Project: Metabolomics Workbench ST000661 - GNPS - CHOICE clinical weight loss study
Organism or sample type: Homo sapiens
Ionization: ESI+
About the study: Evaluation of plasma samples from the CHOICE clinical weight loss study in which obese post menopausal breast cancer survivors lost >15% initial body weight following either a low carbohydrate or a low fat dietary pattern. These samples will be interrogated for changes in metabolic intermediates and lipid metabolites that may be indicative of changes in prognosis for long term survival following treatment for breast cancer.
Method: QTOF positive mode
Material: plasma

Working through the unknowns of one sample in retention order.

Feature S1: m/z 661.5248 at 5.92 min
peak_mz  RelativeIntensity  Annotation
520.5087  100  C34H66NO2+ loss of C2H8NO4P
661.5266  52  C36H74N2O6P+ (precursor)
502.4973  35  C34H64NO+ loss of C2H10NO5P
643.5157  15  C36H72N2O5P+ loss of H2O
264.2698  13  C18H34N+
600.4730  5  C34H67NO5P+ loss of C2H7NO
280.2661  4
Likely the lipid PE-Cer 34:1;O2 (C36H73N2O6P, [M+H]+). Estimated probability 0.73.

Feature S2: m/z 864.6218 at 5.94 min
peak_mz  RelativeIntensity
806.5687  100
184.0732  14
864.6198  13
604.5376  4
A weak lead: Hex2Cer 34:1;O2, C46H87NO13, [M+H]+. What was isolated is the M+2 isotope of that ion. Estimated probability 0.55.

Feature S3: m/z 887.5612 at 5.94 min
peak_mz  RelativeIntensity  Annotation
627.5333  100  C41H71O4+
887.5645  39  C47H84O13P+ (precursor)
341.3070  12  C21H41O3+
802.5356  4
269.2242  3
343.2549  3
583.3363  2
627.3410  2
A weak lead: PI 38:4, C47H83O13P, [M+H]+. Estimated probability 0.60.

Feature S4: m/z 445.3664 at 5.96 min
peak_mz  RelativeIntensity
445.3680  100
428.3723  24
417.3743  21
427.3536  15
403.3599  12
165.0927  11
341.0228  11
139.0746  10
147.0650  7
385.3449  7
Tentative composition C29H49O3+. A better scan would help confirm this.

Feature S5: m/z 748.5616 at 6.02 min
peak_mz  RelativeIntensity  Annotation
748.5692  100  C44H79NO6P+ (precursor)
184.0744  29  C5H15NO4P+
690.5344  17  C42H75O5P+•
624.5226  5
607.5250  5
607.4904  2
A weak lead: LPC 36:5, C44H80NO7P, [M+H-H2O]+. Estimated probability 0.53.

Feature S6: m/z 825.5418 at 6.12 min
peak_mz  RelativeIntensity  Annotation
825.5455  100  C44H78N2O10P+ (precursor)
623.5020  18
184.0742  15  C5H15NO4P+
642.5317  14  C37H72NO7+ loss of C7H6NO3P
478.3362  11
514.3198  7  C30H44NO6+
550.3116  6
550.3381  5
367.1961  4
766.5380  4  C43H77NO8P+ loss of CHNO2
Tentative composition C44H78N2O10P+. A better scan would help confirm this. Estimated probability 0.68.

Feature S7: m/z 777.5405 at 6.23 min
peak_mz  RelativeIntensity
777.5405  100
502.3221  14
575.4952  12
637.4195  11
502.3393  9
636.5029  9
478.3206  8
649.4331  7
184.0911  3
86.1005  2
Tentative composition C40H78N2O10P+. A better scan would help confirm this.

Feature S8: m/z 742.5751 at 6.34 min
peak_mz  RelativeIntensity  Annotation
601.5097  100
600.5064  16
184.0737  13  C5H15NO4P+
599.5001  8
314.2771  7
313.2767  5
315.2816  3
A weak lead: PC O-34:3, C42H80NO7P, [M+H]+. A better scan would help confirm this. Estimated probability 0.63.

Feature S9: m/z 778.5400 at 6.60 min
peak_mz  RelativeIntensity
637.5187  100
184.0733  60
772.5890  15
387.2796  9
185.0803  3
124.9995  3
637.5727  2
Tentative composition C44H77NO8P+. A better scan would help confirm this.

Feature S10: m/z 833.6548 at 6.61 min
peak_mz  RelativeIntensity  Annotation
833.6545  100  C49H90N2O6P+ (precursor)
184.0740  41  C5H15NO4P+
650.5283  5  C39H73NO4P+ loss of C10H17NO2
774.5067  2
185.0768  2
774.4662  2
773.5098  2
774.5177  1
761.6040  1
125.0000  1
A weak lead: SM 44:6;O2, C49H89N2O6P, [M+H]+. Estimated probability 0.59.

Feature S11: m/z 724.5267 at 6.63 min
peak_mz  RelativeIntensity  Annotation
724.5283  100  C41H75NO7P+ (precursor)
361.2746  60  C23H37O3+
364.2621  31
583.5080  18  C39H67O3+ loss of C2H8NO4P
484.2831  5  C25H43NO6P+
266.2841  4  C18H36N+
203.1790  3  C15H23+
279.2676  2
269.2254  2
706.5190  2
A weak lead: PE O-36:5, C41H74NO7P, [M+H]+. Estimated probability 0.59.

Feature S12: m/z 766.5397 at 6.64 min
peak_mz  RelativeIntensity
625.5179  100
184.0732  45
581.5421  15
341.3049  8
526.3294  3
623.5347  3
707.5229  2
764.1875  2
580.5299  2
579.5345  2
Composition C43H77NO8P+; not identified further.

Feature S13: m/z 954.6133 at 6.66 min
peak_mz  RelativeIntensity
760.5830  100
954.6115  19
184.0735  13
Tentative composition C53H90NNaO10P+. Another ion of the same compound would help confirm this.

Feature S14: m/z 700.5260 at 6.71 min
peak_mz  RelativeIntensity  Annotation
700.5284  100  C39H75NO7P+ (precursor)
337.2745  73  C21H37O3+
364.2608  32  C18H39NO4P+
559.5088  15  C37H67O3+ loss of C2H8NO4P
460.2831  4  C23H43NO6P+
266.2839  3  C18H36N+
682.5227  2
279.2676  2
A weak lead: PE O-34:3, C39H74NO7P, [M+H]+. Estimated probability 0.58.

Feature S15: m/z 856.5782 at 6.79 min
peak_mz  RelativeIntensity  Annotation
856.5776  100  C48H84NNaO8P+ (precursor)
184.0727  66
673.5109  54
797.5113  15  C45H75NaO8P+ loss of C3H9N
797.5338  13  C45H77NNaO7P+•
835.6277  12
185.0763  11
835.5903  6
673.4907  4
186.0753  3
Composition C48H84NNaO8P+; not identified further. Likely class: Glycerophospholipids. A better scan would help confirm this. Estimated probability 0.93.

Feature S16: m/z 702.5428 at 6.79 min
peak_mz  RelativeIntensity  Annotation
561.5237  100  C37H69O3+ loss of C2H8NO4P
702.5466  74  C39H77NO7P+ (precursor)
184.0743  10  C5H15NO4P+
561.5677  10
338.2760  3
Composition C39H77NO7P+; not identified further. A better scan would help confirm this. Estimated probability 0.92.

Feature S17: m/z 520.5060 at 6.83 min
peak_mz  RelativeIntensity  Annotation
520.5116  100  C34H66NO2+ (precursor)
264.2682  67  C18H34N+
236.2362  15
282.2796  10  C18H36NO+
252.2733  8
502.5192  6
502.5048  3
502.4953  3
254.2495  3
281.0541  2
Composition C34H66NO2+; not identified further. A better scan would help confirm this. Estimated probability 0.98.

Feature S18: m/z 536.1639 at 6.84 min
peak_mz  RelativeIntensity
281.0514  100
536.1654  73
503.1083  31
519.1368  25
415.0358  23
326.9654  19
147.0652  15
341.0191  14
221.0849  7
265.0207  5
Likely siloxane background ion. Estimated probability 0.95.

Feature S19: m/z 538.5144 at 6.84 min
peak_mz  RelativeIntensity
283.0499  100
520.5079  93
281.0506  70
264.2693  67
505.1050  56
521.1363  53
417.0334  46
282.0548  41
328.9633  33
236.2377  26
Losses from the precursor: H2O to 520.5079. Formula: undetermined. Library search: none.

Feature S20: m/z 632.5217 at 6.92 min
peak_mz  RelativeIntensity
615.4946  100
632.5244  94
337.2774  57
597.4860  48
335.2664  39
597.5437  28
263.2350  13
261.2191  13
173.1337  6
Composition C39H70NO5+; not identified further.

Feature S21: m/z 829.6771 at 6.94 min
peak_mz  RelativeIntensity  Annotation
829.6778  100  C47H94N2O7P+ (precursor)
184.0737  41  C5H15NO4P+
465.3430  6
811.6693  4  C47H92N2O6P+ loss of H2O
810.6027  2
771.6083  1
771.6411  1
810.5766  1
125.0006  1
646.5532  1
Tentative composition C47H94N2O7P+. Another ion of the same compound would help confirm this. Estimated probability 0.56.

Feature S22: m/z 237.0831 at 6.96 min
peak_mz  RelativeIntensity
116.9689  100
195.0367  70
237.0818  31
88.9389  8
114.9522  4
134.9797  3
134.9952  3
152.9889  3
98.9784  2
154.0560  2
Probably not a sample metabolite as such: calcium adduct ion, CaC8H21O3S+. Estimated probability 0.93.

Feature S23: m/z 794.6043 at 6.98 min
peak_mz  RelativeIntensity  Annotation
794.6024  100  C46H85NO7P+ (precursor)
653.5490  34
184.0740  22  C5H15NO4P+
792.0894  1
Likely the lipid PC O-38:5 (C46H84NO7P, [M+H]+). Estimated probability 0.82.

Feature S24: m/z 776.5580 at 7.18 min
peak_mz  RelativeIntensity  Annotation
776.5578  100  C45H79NO7P+ (precursor)
385.2734  50
392.2926  24  C20H43NO4P+
635.5372  11
508.2841  3  C27H43NO6P+
758.5493  2
294.3163  1
307.2985  1
A weak lead: PE O-40:7, C45H78NO7P, [M+H]+. Estimated probability 0.51.

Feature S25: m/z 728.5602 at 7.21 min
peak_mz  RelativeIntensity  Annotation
728.5578  100  C41H79NO7P+ (precursor)
339.2887  49  C21H39O3+
390.2761  25  C20H41NO4P+
579.5346  17  C37H71O4+ loss of C4H8NO3P
587.5377  12  C39H71O3+ loss of C2H8NO4P
337.2741  6  C21H37O3+
392.2961  4  C27H38NO+
462.3015  2
710.5541  2
292.3001  2
Likely the lipid PE O-36:3 (C41H78NO7P, [M+H]+). A better scan would help confirm this. Estimated probability 0.83.

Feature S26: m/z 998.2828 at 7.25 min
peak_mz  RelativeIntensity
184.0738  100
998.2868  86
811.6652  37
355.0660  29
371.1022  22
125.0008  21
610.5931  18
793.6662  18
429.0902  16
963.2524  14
Likely siloxane background ion. A better scan would help confirm this. Estimated probability 0.93.

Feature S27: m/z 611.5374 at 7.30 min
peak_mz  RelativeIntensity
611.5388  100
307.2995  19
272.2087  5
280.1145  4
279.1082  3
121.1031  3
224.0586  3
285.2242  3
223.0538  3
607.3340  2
Formula: undetermined. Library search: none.

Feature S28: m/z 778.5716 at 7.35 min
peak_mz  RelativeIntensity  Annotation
778.5762  100  C45H81NO7P+ (precursor)
387.2883  26  C25H39O3+
361.2746  11  C23H37O3+
637.5565  11  C43H73O3+ loss of C2H8NO4P
392.2915  10  C20H43NO4P+
418.3084  7  C22H45NO4P+
510.3007  1  C27H45NO6P+
760.5574  1
184.0726  1  C5H15NO4P+
484.2798  1
A weak lead: PE O-40:6, C45H80NO7P, [M+H]+. Estimated probability 0.55.

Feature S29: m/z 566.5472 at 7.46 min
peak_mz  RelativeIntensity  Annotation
548.5381  100  C36H70NO2+ loss of H2O
236.2372  24  C16H30N+
264.2688  20  C18H34N+
566.5554  17  C36H72NO3+ (precursor)
530.5314  9  C36H68NO+ loss of 2 H2O
282.2807  6  C18H36NO+
254.2500  5
372.0561  3
252.2622  3
518.5161  3
A weak lead: Cer 36:1;O2, C36H71NO3, [M+H]+. Estimated probability 0.64.

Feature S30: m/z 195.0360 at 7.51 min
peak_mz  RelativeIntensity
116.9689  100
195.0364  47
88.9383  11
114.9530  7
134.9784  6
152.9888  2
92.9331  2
Likely inorganic or metal-containing ion. Estimated probability 0.80.

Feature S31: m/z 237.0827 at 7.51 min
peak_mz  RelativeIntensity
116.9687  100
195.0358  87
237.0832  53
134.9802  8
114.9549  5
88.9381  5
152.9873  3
Probably not a sample metabolite as such: calcium adduct ion, CaC8H21O3S+. Estimated probability 0.93.

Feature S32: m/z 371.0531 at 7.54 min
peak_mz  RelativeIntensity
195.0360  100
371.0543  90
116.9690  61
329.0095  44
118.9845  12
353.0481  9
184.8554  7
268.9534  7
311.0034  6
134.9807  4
Likely metal adduct ion. Estimated probability 0.78.

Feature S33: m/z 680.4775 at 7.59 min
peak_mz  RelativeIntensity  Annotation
663.4523  100  C42H64O4P+ loss of NH3
607.3904  33  C38H56O4P+ loss of C4H11N
551.3292  23  C34H48O4P+ loss of C8H19N
495.2655  21  C30H40O4P+ loss of C12H27N
680.4783  9  C42H67NO4P+ (precursor)
439.2044  5  C26H32O4P+
[M+NH4]+ of C42H63O4P, probably Tris(2,4-di-tert-butylphenyl)phosphate, CC(C)(C)c1ccc(OP(=O)(Oc2ccc(C(C)(C)C)cc2C(C)(C)C)Oc2ccc(C(C)(C)C)cc2C(C)(C)C)c(C(C)(C)C)c1. Estimated probability 0.73.
Ranked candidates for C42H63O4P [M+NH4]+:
- 0.73 Tris(2,4-di-tert-butylphenyl)phosphate, CC(C)(C)c1ccc(OP(=O)(Oc2ccc(C(C)(C)C)cc2C(C)(C)C)Oc2ccc(C(C)(C)C)cc2C(C)(C)C)c(C(C)(C)C)c1
- 0.04 tris(3,5-ditert-butylphenyl) phosphate, CC(C)(C)c1cc(OP(=O)(Oc2cc(C(C)(C)C)cc(C(C)(C)C)c2)Oc2cc(C(C)(C)C)cc(C(C)(C)C)c2)cc(C(C)(C)C)c1
- 0.23 none of these

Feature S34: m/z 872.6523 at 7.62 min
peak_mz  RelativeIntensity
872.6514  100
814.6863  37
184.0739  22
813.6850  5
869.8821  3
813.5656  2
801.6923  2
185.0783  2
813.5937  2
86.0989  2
Tentative composition C50H92NNaO7P+.
